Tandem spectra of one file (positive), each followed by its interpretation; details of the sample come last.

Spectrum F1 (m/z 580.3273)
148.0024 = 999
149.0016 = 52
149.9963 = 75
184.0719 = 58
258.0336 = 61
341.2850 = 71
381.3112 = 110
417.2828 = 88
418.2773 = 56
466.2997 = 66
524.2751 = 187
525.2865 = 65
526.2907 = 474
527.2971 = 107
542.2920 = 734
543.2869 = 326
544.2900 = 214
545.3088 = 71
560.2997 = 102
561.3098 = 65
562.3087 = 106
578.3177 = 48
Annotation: Tentatively CC(CCCC(C)C1CCC2C3C(O)CC4CC(O)CCC4(C)C3CC(O)C12C)C(=O)NCCS(=O)(=O)O or a related isomer (C29H51NO7S, [M+Na]+). RT = 5.0 min.
Ranked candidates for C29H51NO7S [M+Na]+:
- CC(CCCC(C)C1CCC2C3C(O)CC4CC(O)CCC4(C)C3CC(O)C12C)C(=O)NCCS(=O)(=O)O, p=0.10
- CC(CCC(O)C(C)C(=O)NCCS(=O)(=O)O)C1CCC2C3C(O)CC4CC(O)CCC4(C)C3CCC12C (in silico), p=0.05
- something else, p=0.85
Annotated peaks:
- 149.0016: C6H6NaOS+
- 341.2850: C21H41OS+
- 417.2828: C22H41O7+ loss of C7H10NNaS
- 525.2865: C28H45O7S+ loss of CH6NNa

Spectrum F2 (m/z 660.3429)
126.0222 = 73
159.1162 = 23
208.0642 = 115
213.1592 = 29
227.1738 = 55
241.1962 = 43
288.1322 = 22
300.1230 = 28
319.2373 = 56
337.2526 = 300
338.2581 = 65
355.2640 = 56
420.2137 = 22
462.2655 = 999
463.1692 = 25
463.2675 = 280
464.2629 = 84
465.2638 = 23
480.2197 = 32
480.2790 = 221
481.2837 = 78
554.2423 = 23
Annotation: Ion formula probably C32H54NO11S+. RT = 4.3 min.
Annotated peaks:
- 126.0222: C2H8NO3S+
- 241.1962: C15H29S+
- 355.2640: C21H39O2S+
- 480.2790: C22H42NO10+ loss of C10H12OS

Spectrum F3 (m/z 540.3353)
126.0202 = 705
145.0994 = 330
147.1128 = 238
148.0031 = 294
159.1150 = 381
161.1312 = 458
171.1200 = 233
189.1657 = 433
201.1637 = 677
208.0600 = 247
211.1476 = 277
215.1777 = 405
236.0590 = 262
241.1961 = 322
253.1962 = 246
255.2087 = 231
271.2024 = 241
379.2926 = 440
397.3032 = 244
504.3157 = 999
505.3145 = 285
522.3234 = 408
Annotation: Ion formula C29H50NO6S+; adduct and structure open. RT = 5.0 min.
Annotated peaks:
- 126.0202: C2H8NO3S+
- 145.0994: C11H13+
- 159.1150: C12H15+
- 161.1312: C12H17+
- 171.1200: C10H19S+
- 189.1657: C11H25S+
- 201.1637: C15H21+
- 208.0600: C10H10NO4+
- 211.1476: C16H19+
- 215.1777: C16H23+
- 241.1961: C15H29S+
- 253.1962: C16H29S+
- 255.2087: C19H27+
- 271.2024: C19H27O+
- 522.3234: C29H48NO5S+ loss of H2O

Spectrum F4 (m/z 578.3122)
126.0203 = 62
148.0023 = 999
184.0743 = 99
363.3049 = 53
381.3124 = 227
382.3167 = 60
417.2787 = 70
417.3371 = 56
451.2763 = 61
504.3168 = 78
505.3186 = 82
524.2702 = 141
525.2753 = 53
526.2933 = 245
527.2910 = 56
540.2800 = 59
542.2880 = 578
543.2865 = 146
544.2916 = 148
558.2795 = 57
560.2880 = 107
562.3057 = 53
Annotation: Ion formula probably C29H49NNaO7S+. Likely class: Steroids and steroid derivatives. RT = 5.0 min.
Annotated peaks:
- 126.0203: C2H8NO3S+

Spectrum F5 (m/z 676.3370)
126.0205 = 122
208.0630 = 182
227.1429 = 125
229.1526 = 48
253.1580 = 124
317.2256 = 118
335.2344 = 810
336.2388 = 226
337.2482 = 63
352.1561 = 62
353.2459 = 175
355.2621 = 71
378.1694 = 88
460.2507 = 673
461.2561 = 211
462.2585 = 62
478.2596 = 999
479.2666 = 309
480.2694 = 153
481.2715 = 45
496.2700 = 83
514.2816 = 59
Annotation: Ion C32H54NO12S+, likely [M+H]+ of C32H53NO12S; structure open. RT = 3.9 min.
Annotated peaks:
- 126.0205: C2H8NO3S+
- 208.0630: C7H14NO4S+
- 227.1429: C16H19O+
- 253.1580: C18H21O+
- 317.2256: C24H29+
- 335.2344: C24H31O+
- 353.2459: C24H33O2+
- 378.1694: C20H28NO4S+
- 460.2507: C22H38NO9+
- 479.2666: C23H43O8S+ loss of C9H11NO4
- 496.2700: C26H42NO6S+ loss of C6H12O6

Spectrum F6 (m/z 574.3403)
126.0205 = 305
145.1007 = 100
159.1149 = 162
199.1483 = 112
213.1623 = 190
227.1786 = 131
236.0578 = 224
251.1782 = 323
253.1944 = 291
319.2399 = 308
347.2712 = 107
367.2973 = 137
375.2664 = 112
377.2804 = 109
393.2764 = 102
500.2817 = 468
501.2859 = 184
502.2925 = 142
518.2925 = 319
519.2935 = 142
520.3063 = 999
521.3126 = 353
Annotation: [M+H]+ of C29H51NO8S; probably CC(CCC(O)C(C)C(=O)NCCS(=O)(=O)O)C1CCC2C3C(O)CC4CC(O)CCC4(C)C3CC(O)C12C or a near isomer. RT = 4.6 min.
Ranked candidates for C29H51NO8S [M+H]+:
- CC(CCC(O)C(C)C(=O)NCCS(=O)(=O)O)C1CCC2C3C(O)CC4CC(O)CCC4(C)C3CC(O)C12C, p=0.15
- something else, p=0.85
Annotated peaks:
- 126.0205: C2H8NO3S+
- 145.1007: C11H13+
- 159.1149: C12H15+
- 213.1623: C16H21+
- 227.1786: C17H23+
- 236.0578: C8H14NO5S+
- 251.1782: C19H23+
- 253.1944: C19H25+
- 347.2712: C26H35+
- 367.2973: C26H39O+
- 375.2664: C27H35O+ loss of C2H17NO7S
- 377.2804: C27H37O+ loss of C2H15NO7S
- 393.2764: C27H37O2+ loss of C2H15NO6S
- 520.3063: C29H46NO5S+ loss of 3 H2O

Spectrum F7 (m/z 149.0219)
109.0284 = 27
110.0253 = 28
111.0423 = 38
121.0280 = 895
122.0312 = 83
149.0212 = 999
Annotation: Ion formula probably C8H5O3+. A better scan would help confirm this. RT = 4.9 min.
Annotated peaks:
- 121.0280: C7H5O2+ loss of CO
- 149.0212: C8H5O3+ (precursor)

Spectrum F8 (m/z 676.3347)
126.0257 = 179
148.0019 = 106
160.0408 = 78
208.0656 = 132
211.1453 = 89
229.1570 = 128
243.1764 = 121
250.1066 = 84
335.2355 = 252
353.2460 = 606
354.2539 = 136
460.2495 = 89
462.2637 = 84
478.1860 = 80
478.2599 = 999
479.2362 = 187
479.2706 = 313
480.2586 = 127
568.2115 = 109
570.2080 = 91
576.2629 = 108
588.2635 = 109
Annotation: Ion formula probably C32H54NO12S+. RT = 3.9 min.
Annotated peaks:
- 160.0408: C6H10NO2S+
- 229.1570: C16H21O+
- 243.1764: C14H27OS+
- 250.1066: C13H16NO4+
- 335.2355: C24H31O+
- 353.2460: C24H33O2+
- 354.2539: C24H34O2+•
- 460.2495: C22H38NO9+
- 478.1860: C20H32NO12+ loss of C12H22S
- 479.2362: C21H37NO11+•
- 576.2629: C30H42NO8S+ loss of C2H12O4

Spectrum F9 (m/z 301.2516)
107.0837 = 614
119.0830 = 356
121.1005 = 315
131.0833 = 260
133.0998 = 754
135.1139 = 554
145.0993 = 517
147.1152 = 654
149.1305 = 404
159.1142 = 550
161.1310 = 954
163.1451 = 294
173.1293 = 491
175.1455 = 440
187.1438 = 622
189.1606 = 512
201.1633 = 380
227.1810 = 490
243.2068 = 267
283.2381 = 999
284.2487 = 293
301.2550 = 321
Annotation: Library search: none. Formula: undetermined. Low-mass fragments fit 161.1310 C12H17+, 147.1152 C11H15+, 133.0998 C10H13+, 121.1005 C9H13+. RT = 5.0 min

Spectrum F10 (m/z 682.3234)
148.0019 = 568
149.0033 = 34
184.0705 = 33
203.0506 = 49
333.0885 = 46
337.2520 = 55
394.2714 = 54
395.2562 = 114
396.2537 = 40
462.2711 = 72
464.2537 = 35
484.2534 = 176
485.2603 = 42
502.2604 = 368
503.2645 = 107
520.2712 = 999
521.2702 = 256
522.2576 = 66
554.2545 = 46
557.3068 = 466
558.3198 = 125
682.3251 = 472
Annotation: Ion C32H53NNaO11S+, likely [M+Na]+ of C32H53NO11S; structure open. RT = 4.4 min.
Ranked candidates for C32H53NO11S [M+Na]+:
- CC(CCC(=O)NCCS(=O)(=O)O)C1CCC2C3C(=O)CC4CC(OC5OC(CO)C(O)C(O)C5O)CCC4(C)C3CCC12C (in silico), p=0.14
- CC(CCC(=O)NCCS(=O)(=O)O)C1CCC2C3C(OC4OC(CO)C(O)C(O)C4O)CC4CC(=O)CCC4(C)C3CCC12C (in silico), p=0.04
- something else, p=0.82
Annotated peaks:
- 395.2562: C21H40NaO3S+
- 682.3251: C32H53NNaO11S+ (precursor)

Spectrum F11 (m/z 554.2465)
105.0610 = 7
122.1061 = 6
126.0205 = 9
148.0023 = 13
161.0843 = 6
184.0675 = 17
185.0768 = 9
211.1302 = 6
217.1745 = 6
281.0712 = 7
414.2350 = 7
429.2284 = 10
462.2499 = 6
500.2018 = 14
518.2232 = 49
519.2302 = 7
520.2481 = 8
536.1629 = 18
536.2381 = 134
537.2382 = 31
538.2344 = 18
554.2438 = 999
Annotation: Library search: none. Formula candidates: C29H36N3O8+, score 0.18. Precursor loses 2 H2O to 518.2232. RT = 4.2 min

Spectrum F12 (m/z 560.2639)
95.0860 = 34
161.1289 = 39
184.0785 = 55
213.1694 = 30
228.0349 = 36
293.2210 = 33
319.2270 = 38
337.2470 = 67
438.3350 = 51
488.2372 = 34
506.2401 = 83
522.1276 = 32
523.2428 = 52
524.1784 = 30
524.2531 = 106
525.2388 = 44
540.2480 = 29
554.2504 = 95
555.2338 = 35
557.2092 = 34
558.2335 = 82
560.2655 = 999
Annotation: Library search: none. Formula: undetermined. Low-mass fragments fit 95.0860 C7H11+. RT = 4.4 min

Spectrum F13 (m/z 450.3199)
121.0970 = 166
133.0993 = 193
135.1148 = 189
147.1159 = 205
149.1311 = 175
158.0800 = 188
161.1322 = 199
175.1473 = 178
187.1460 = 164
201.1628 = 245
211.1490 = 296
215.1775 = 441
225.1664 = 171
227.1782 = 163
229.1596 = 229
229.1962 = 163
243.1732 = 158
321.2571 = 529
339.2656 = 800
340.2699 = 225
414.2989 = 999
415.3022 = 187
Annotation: [M+H]+ of C26H43NO5, probably Glycoursodeoxycholic acid, CC(CCC(=O)NCC(=O)O)C1CCC2C3C(O)CC4CC(O)CCC4(C)C3CCC12C. RT = 5.1 min.
Ranked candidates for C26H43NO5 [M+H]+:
- Glycoursodeoxycholic acid, CC(CCC(=O)NCC(=O)O)C1CCC2C3C(O)CC4CC(O)CCC4(C)C3CCC12C, p=0.82
- glycodeoxycholic acid, CC(CCC(=O)NCC(=O)O)C1CCC2C3CCC4CC(O)CCC4(C)C3CC(O)C12C, p=0.03
- something else, p=0.15
Annotated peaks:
- 133.0993: C10H13+
- 147.1159: C11H15+
- 149.1311: C11H17+
- 158.0800: C7H12NO3+ (piece *C(C)CCC(=O)NCC(=O)O)
- 161.1322: C12H17+
- 175.1473: C13H19+
- 187.1460: C14H19+
- 201.1628: C15H21+
- 215.1775: C16H23+
- 227.1782: C17H23+
- 243.1732: C17H23O+
- 321.2571: C24H33+ loss of C2H11NO5
- 339.2656: C24H35O+ loss of C2H9NO4
- 414.2989: C26H40NO3+ loss of 2 H2O

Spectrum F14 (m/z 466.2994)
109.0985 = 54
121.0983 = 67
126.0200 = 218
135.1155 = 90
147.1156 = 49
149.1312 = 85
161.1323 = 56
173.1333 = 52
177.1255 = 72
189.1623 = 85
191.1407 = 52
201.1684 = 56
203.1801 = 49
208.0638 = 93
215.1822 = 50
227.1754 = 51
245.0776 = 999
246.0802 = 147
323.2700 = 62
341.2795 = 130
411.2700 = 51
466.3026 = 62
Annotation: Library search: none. Formula: undetermined. Low-mass fragments fit 161.1323 C12H17+, 149.1312 C11H17+, 135.1155 C10H15+. RT = 5.0 min

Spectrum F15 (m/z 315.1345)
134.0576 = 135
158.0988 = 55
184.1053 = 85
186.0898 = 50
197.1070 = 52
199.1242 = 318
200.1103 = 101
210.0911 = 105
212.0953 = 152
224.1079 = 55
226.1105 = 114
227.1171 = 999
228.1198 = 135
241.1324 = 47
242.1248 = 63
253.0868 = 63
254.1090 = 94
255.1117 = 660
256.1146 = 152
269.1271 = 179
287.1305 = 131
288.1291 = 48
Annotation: Ion C17H19N2O4+, likely [M+H]+ of C17H18N2O4; structure open. A better scan would help confirm this. RT = 3.9 min.
Ranked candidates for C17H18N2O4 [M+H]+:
- DMCM, CCc1c(C(=O)OC)ncc2[nH]c3cc(OC)c(OC)cc3c12, p=0.19
- CC(=O)OC1CCn2c3c(c(C)c21)C(=O)C(N1CC1)=C(C)C3=O, p=0.04
- something else, p=0.77
Annotated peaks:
- 186.0898: C12H12NO+ loss of C5H7NO3
- 197.1070: C13H13N2+ loss of C4H6O4
- 210.0911: C14H12NO+ loss of C3H7NO3
- 227.1171: C14H15N2O+ loss of C3H4O3
- 241.1324: C15H17N2O+ loss of C2H2O3
- 255.1117: C15H15N2O2+ loss of C2H4O2
- 269.1271: C16H17N2O2+ loss of CH2O2

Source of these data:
Source given for the study: animalia
MS platform: maXis
Preparation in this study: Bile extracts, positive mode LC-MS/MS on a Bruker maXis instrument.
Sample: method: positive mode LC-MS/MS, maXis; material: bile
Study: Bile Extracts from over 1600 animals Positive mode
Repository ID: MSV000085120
